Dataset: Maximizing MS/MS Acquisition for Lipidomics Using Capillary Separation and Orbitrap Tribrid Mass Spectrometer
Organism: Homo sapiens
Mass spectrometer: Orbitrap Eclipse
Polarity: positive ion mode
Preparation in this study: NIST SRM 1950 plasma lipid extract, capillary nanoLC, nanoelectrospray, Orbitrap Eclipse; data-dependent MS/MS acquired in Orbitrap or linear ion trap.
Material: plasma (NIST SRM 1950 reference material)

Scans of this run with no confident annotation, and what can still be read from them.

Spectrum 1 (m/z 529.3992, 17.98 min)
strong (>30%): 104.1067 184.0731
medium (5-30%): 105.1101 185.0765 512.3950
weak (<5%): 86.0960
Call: Low-mass fragments fit 104.1067 C5H14NO+. Formula candidates: C32H53N2O4+ (score 0.27, explains 71%).

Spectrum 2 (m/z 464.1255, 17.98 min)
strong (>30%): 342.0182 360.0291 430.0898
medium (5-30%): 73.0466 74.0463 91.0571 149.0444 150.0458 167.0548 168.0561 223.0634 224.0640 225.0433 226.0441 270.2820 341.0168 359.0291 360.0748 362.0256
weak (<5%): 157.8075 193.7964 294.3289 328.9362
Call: Reads as siloxane background ion. This scan alone may not settle the call. (p = 0.93)

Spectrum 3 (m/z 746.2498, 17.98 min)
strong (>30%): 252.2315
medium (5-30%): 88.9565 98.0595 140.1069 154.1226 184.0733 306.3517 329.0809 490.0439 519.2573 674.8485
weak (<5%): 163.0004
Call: Tentative composition C32H44NO19+. (p = 0.51).
Fragment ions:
- m/z 98.0595 C5H8NO+
- m/z 140.1069 C8H14NO+
- m/z 154.1226 C9H16NO+
- m/z 184.0733 C9H12O4+•
- m/z 252.2315 C16H30NO+
- m/z 329.0809 C21H13O4+
- m/z 490.0439 C17H16NO16+
- m/z 519.2573 C28H39O9+

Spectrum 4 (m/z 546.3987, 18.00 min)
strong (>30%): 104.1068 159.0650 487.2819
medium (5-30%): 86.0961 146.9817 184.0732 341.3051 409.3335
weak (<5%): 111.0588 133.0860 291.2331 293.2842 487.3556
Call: Low-mass fragments fit 159.0650 C7H11O4+, 104.1068 C5H14NO+, 86.0961 C5H12N+.

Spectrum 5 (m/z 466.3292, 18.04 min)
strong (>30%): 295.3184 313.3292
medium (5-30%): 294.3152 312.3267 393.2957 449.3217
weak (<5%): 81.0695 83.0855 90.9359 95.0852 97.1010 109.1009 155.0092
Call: Tentative composition C23H49NO6P+.

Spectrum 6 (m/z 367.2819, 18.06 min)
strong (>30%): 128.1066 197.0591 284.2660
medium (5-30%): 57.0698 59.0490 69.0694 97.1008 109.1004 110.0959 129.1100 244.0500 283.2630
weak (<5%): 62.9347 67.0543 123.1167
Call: Low-mass fragments fit 128.1066 C7H14NO+, 110.0959 C7H12N+, 109.1004 C8H13+, 97.1008 C7H13+, 69.0694 C5H9+, 59.0490 C3H7O+, 57.0698 C4H9+.

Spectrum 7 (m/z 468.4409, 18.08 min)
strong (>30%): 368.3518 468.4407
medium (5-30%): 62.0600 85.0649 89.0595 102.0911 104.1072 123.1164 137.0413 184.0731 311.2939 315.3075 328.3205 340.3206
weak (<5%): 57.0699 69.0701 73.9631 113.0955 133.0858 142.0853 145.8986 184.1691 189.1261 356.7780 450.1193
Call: Likely CCCCCCCCCCCCCCCCCC(=O)OCCN1C(C)(C)CC(O)CC1(C)C or a close isomer (C29H57NO3, [M+H]+). (p = 0.70).
Fragment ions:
- m/z 62.0600 C2H8NO+
- m/z 85.0649 C5H9O+
- m/z 102.0911 C5H12NO+
- m/z 104.1072 C5H14NO+
- m/z 113.0955 C7H13O+
- m/z 123.1164 C9H15+
- m/z 142.0853 C7H12NO2+
- m/z 311.2939 C20H39O2+
- m/z 328.3205 C20H42NO2+
- m/z 340.3206 C21H42NO2+
- m/z 368.3518 C23H46NO2+
- m/z 468.4407 precursor
Candidates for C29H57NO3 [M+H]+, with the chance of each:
- CCCCCCCCCCCCCCCCCC(=O)OCCN1C(C)(C)CC(O)CC1(C)C (0.70)
- none of these (0.30)

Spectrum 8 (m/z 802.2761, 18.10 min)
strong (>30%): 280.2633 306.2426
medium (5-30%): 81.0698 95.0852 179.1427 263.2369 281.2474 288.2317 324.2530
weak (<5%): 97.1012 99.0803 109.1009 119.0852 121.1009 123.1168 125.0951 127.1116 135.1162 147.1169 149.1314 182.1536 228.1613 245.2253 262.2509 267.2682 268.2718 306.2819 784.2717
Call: Low-mass fragments fit 95.0852 C7H11+, 81.0698 C6H9+.

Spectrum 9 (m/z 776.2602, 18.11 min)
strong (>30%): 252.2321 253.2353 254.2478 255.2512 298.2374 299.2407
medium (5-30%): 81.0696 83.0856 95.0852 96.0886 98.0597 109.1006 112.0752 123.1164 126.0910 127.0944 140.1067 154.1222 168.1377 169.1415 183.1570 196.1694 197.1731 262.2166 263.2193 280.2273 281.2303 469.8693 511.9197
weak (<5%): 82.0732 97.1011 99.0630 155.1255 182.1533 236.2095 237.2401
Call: Low-mass fragments fit 168.1377 C10H18NO+, 154.1222 C9H16NO+, 140.1067 C8H14NO+, 126.0910 C7H12NO+, 123.1164 C9H15+, 112.0752 C6H10NO+, 109.1006 C8H13+, 98.0597 C5H8NO+, 95.0852 C7H11+, 83.0856 C6H11+, 81.0696 C6H9+.

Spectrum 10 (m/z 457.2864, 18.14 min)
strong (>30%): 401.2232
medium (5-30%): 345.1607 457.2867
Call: Ion C28H42O3P+, likely [M+H]+ of C28H41O3P; structure open. (p = 0.71).
Fragment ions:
- m/z 345.1607 C20H26O3P+
- m/z 401.2232 C24H34O3P+ loss of C4H8
- m/z 457.2867 precursor
Candidates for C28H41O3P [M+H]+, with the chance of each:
- CC(C)(C)c1cc(C(C)(C)C)c2op(O)oc3c(C(C)(C)C)cc(C(C)(C)C)cc3c2c1 (0.27)
- none of these (0.73)

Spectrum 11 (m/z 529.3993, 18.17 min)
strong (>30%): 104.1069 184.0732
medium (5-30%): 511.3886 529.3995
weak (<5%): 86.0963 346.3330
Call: Formula candidates: C32H53N2O4+ (score 0.89, explains 91%). Assuming C32H53N2O4+: main product ions: 511.3886 C32H51N2O3+, 104.1069 C5H14NO+, 86.0963 C5H12N+.

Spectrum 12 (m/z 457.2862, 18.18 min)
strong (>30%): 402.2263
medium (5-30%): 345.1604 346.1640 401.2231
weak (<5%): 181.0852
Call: Tentative composition C28H42O3P+. This scan alone may not settle the call. Some main peaks are unassigned, so the spectrum may be mixed.

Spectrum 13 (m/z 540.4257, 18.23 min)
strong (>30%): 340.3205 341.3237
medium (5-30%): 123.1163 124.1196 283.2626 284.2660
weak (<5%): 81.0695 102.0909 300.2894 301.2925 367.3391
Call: Composition C31H58NO6+; not identified further. This scan alone may not settle the call.

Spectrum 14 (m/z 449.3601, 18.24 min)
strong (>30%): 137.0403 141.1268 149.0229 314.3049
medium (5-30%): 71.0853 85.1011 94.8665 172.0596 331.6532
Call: Composition C26H50NaO4+; not identified further. Another ion of the same compound would help confirm this. Some main peaks are unassigned, so the spectrum may be mixed.

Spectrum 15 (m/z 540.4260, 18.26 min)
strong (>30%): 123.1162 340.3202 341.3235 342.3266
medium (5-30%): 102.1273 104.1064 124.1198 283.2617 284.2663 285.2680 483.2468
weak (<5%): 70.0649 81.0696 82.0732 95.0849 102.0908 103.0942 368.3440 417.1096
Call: Ion C31H58NO6+, likely [M+H]+ of C31H57NO6; structure open. This scan alone may not settle the call. (p = 0.75).
Fragment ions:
- m/z 81.0696 C6H9+
- m/z 102.0908 C5H12NO+
- m/z 102.1273 C6H16N+
- m/z 104.1064 C5H14NO+
- m/z 123.1162 C9H15+
- m/z 283.2617 C18H35O2+
- m/z 340.3202 C21H42NO2+
- m/z 342.3266 C25H42+•
Candidates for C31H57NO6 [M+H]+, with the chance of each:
- CCCCCCCCCCCCCCCC(=O)OCCN1C(C)(C)CC(OC(=O)CCC(=O)O)CC1(C)C (in silico) (0.18)
- none of these (0.82)

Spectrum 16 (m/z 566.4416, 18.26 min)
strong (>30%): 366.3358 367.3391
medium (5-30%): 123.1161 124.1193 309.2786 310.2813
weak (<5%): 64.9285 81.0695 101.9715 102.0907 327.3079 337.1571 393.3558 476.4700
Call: Tentative composition C33H60NO6+. This scan alone may not settle the call.
